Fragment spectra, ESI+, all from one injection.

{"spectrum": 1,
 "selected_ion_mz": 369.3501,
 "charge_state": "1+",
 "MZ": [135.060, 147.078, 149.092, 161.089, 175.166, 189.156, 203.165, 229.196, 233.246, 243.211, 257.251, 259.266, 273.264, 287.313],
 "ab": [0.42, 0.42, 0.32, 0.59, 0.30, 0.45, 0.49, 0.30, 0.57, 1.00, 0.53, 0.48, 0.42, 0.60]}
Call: Ion formula probably C27H45+. Much of the strong signal is not assigned to this ion. Elutes at 4336 s.

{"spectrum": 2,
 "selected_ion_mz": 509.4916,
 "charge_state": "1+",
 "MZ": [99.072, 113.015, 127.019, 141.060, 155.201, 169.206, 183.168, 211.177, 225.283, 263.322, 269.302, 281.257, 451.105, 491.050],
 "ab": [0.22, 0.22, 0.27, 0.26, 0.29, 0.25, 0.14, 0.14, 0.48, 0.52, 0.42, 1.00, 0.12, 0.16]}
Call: Ion formula probably C33H65O3+. A better scan would help confirm this. Much of the strong signal is not assigned to this ion. Elutes at 4308 s.

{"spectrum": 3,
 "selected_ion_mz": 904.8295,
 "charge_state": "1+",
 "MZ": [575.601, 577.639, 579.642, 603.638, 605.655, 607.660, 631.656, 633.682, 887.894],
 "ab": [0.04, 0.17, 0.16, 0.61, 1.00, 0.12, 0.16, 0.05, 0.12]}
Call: Ion formula probably C57H110NO6+. A better scan would help confirm this. Elutes at 4335 s.

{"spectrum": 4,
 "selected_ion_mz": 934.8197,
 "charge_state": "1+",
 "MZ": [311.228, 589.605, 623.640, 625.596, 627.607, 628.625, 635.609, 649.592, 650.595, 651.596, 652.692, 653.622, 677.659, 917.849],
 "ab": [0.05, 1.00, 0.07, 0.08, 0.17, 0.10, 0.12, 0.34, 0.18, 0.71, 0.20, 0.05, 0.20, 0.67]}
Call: Ion formula probably C61H108NO5+. A better scan would help confirm this. Elutes at 4293 s.

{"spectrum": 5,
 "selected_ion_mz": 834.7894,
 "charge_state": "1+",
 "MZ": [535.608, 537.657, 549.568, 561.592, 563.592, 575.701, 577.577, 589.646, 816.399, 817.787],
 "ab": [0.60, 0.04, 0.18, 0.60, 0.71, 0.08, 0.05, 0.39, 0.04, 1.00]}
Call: Ion formula probably C53H104NO5+. Elutes at 4306 s.

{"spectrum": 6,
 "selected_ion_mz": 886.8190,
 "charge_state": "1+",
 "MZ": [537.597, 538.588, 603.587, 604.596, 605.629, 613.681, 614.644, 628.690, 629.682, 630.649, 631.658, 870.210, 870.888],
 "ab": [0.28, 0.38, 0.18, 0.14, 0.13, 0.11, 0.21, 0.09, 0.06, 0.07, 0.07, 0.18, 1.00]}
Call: Ion formula probably C57H108NO5+. A better scan would help confirm this. Elutes at 4332 s.

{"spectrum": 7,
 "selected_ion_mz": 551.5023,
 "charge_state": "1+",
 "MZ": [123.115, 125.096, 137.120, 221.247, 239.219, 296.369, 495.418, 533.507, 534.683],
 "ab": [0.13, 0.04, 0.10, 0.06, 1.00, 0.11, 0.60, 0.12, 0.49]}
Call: Ion formula probably C35H67O4+. A better scan would help confirm this. Elutes at 4337 s.

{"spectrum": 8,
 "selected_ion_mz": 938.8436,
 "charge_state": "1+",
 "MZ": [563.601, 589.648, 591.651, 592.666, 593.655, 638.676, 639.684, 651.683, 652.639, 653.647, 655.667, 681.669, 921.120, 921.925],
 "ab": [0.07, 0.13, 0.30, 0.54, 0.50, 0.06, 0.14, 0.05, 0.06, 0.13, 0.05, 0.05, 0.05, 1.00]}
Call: Ion formula probably C61H110NO5+. The selected precursor is its M+2 isotope peak. Elutes at 4332 s.

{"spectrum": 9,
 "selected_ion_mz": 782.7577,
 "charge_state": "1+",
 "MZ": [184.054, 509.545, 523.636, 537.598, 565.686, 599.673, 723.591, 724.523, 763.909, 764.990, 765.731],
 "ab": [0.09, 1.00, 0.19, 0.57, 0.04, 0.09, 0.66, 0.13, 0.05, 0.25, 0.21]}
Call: Ion formula probably C49H100NO5+. Much of the strong signal is not assigned to this ion. Elutes at 4307 s.

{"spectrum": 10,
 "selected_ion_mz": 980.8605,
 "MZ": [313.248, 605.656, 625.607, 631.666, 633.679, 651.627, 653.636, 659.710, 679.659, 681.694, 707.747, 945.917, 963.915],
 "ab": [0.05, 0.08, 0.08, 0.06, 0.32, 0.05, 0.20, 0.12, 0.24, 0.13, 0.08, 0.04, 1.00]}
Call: Ion formula probably C63H114NO6+. Elutes at 4312 s.

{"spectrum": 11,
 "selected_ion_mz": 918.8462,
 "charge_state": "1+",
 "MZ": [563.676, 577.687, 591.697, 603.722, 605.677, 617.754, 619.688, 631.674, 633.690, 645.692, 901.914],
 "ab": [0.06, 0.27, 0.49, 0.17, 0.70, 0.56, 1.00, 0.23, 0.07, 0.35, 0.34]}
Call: Ion formula C58H112NO6+; adduct and structure open. A better scan would help confirm this. Elutes at 4333 s.

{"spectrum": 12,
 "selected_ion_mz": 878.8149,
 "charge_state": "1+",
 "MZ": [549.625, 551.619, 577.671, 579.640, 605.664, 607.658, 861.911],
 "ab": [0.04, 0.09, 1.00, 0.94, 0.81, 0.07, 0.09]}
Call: Ion formula probably C55H108NO6+. A better scan would help confirm this. Elutes at 4331 s.

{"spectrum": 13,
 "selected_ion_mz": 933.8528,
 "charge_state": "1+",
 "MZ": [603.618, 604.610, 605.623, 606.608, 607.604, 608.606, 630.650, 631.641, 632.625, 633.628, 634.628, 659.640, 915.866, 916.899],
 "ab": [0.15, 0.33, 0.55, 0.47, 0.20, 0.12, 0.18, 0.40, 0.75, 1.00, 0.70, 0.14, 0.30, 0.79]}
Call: Ion formula probably C58H113N2O6+. A better scan would help confirm this. Elutes at 4327 s.

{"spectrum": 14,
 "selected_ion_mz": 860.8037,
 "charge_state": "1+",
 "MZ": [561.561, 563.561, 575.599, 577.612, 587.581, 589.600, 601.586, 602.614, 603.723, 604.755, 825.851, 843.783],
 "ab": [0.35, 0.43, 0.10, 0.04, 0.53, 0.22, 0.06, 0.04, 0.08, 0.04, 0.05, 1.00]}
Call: Ion formula probably C55H106NO5+. Elutes at 4313 s.

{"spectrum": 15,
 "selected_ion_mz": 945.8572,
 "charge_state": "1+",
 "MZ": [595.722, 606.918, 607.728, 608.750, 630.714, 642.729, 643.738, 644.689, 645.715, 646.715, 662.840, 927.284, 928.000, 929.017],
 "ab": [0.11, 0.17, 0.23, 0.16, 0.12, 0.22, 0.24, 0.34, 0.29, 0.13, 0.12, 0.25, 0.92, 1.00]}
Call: Ion formula probably C59H113N2O6+. This ion alone may not settle the call. Elutes at 4316 s.

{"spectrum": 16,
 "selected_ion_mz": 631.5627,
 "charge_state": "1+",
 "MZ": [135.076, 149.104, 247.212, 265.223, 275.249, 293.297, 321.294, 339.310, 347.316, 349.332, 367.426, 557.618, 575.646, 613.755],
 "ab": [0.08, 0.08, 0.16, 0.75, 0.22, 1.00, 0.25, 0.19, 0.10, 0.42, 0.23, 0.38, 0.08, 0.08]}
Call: Ion formula C41H75O4+; adduct and structure open. A better scan would help confirm this. Elutes at 4322 s.

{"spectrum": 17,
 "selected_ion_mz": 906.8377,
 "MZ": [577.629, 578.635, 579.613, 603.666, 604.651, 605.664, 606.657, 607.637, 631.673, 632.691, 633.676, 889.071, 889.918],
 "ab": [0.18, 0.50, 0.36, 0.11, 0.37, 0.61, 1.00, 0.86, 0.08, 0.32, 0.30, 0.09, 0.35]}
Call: Ion formula probably C57H110NO6+. The selected precursor is its M+2 isotope peak. Elutes at 4311 s.

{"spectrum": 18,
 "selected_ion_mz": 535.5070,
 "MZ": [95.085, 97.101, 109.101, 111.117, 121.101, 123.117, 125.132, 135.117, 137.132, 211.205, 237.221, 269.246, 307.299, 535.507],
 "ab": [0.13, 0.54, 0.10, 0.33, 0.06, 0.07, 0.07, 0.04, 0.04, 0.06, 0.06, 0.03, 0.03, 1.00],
 "ann": ["C7H11+", "C7H13+", "C8H13+", "C8H15+", "C9H13+", "C9H15+", "C9H17+", "C10H15+", "C10H17+", "C14H27O+", "C16H29O+", "C17H33O2+", "C21H39O+", "C35H67O3+ (precursor)"]}
Call: Ion formula probably C35H67O3+. Estimated probability 0.58. Elutes at 4307 s.

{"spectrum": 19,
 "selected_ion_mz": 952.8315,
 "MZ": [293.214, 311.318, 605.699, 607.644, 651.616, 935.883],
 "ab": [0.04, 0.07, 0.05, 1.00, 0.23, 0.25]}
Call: Ion formula probably C61H110NO6+. A better scan would help confirm this. Elutes at 4301 s.

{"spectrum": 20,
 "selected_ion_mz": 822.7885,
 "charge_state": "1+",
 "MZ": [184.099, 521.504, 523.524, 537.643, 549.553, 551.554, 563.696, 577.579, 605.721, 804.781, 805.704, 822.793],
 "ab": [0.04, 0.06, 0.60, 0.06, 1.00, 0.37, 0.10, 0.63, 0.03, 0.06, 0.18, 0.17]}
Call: Ion formula probably C52H104NO5+. A better scan would help confirm this. Elutes at 4329 s.

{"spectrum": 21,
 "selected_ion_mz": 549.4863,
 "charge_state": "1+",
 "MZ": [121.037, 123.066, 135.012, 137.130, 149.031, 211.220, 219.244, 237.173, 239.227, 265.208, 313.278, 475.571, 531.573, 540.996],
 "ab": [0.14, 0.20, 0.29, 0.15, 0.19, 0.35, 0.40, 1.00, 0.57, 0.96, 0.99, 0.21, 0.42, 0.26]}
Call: Ion formula C35H65O4+; adduct and structure open. A better scan would help confirm this. Elutes at 4311 s.

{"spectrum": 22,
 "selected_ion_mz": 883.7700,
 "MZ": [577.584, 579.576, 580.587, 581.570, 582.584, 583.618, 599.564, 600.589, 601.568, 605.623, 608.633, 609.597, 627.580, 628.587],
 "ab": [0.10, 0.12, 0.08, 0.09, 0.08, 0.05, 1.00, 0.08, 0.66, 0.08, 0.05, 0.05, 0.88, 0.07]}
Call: Ion formula C55H104NaO6+; adduct and structure open. A better scan would help confirm this. Elutes at 4325 s.

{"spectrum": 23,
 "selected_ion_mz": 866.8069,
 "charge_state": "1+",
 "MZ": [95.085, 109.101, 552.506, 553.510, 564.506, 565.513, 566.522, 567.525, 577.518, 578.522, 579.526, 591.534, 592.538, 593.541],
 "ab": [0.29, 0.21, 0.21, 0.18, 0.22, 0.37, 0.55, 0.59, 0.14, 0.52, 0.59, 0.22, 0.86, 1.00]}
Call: Ion formula probably C54H106NO6+. The selected precursor is its M+2 isotope peak. Elutes at 4295 s.

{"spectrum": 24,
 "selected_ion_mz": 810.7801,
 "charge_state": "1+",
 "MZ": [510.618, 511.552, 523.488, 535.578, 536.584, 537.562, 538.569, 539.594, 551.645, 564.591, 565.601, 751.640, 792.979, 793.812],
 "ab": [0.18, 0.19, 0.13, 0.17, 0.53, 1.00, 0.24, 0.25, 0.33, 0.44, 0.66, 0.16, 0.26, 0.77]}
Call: Ion formula probably C51H102NO5+. The selected precursor is its M+2 isotope peak. Elutes at 4308 s.

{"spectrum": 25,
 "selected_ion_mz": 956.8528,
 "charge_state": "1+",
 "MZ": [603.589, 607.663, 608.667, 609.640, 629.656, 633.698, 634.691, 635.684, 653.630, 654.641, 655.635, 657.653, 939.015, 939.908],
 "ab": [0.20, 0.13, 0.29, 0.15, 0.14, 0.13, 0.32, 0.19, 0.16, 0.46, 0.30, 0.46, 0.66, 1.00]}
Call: Ion formula probably C61H112NO6+. The selected precursor is its M+2 isotope peak. Elutes at 4318 s.

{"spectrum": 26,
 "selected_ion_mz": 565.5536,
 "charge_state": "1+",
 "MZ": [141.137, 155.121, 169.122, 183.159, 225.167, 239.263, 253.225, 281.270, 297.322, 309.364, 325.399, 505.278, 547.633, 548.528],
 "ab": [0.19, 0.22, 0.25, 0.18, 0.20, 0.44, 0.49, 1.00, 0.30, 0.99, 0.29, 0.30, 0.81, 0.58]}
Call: Precursor loses NH3 to 548.528. Elutes at 4334 s.

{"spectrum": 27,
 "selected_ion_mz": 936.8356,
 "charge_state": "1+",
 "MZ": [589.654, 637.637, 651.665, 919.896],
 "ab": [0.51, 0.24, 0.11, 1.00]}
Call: Ion formula probably C61H110NO5+. A better scan would help confirm this. Elutes at 4304 s.

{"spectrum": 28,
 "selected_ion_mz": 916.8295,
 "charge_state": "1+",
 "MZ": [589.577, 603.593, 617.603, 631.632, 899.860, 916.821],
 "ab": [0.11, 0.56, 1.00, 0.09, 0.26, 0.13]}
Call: Ion formula probably C58H110NO6+. Elutes at 4296 s.

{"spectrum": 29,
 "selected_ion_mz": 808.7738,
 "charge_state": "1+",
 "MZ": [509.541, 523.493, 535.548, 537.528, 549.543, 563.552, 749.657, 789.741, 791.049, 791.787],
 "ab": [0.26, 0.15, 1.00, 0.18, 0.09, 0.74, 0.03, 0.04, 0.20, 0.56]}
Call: Ion formula probably C51H102NO5+. A better scan would help confirm this. Elutes at 4302 s.

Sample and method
Sample origin: Homo sapiens
Mass spectrometer: LTQ Orbitrap Velos
Preparation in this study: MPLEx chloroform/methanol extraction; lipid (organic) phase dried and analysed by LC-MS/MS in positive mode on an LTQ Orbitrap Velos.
This injection: time: 7 hours; material: Calu-3 2B4 cells; method: lipidomics, positive mode; treatment: MERS-CoV expressing RFP infection
Data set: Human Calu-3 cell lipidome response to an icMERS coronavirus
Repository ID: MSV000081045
